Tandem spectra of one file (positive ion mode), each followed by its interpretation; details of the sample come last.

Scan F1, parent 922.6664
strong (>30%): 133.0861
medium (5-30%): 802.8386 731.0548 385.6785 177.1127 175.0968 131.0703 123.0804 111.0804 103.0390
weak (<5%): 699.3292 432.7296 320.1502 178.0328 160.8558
Ion formula probably C45H96NO17+. RT = 7.9 min.
Ranked candidates for C45H92O17 [M+NH4]+: 0.42 CCCCCCCCCCCCCOCCOCCOCCOCCOCCOCCOCCOCCOCCOCCOCCOCCOCCOCCOCCOCCO | 0.06 CC(C)CCCCCCCCCCOCCOCCOCCOCCOCCOCCOCCOCCOCCOCCOCCOCCOCCOCCOCCOCCO | 0.52 something else
Peak formulas, by exact mass: m/z 103.0390 C4H7O3+ | m/z 111.0804 C7H11O+ | m/z 123.0804 C8H11O+ | m/z 131.0703 C6H11O3+ | m/z 133.0861 C6H13O3+ | m/z 175.0968 C8H15O4+ | m/z 177.1127 C8H17O4+ | m/z 320.1502 C17H22NO5+

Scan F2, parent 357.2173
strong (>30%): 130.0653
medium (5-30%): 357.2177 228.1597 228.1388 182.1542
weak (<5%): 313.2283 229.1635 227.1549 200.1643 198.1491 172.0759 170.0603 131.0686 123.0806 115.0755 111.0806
Ion formula probably C21H29N2O3+. RT = 6.7 min.
Peak formulas, by exact mass: m/z 130.0653 C9H8N+ | m/z 182.1542 C11H20NO+ | m/z 228.1388 C15H18NO+ | m/z 228.1597 C12H22NO3+ | m/z 357.2177 C21H29N2O3+ precursor

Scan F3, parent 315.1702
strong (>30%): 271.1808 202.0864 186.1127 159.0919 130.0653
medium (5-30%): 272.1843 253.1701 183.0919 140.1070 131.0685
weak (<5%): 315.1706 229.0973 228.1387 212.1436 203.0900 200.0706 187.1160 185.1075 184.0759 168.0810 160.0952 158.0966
C18H23N2O3+; most likely C18H22N2O3 as [M+H]+. No structure assigned. RT = 5.8 min.
Peak formulas, by exact mass: m/z 130.0653 C9H8N+ | m/z 140.1070 C8H14NO+ | m/z 159.0919 C10H11N2+ | m/z 183.0919 C12H11N2+ | m/z 186.1127 C9H16NO3+ | m/z 202.0864 C12H12NO2+ | m/z 228.1387 C15H18NO+ | m/z 253.1701 C17H21N2+ | m/z 271.1808 C17H23N2O+ | m/z 315.1706 C18H23N2O3+ precursor

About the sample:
Sample origin: Bacillus sp. OV752
Mass spectrometer: Q Exactive
Medium: R2A
Strain: Bacillus sp. OV752
Method: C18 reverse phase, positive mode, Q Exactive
Material: culture supernatant
Extract: methanol-water (1:1)
Title: Populus trees 153 microbial isolates
Accession: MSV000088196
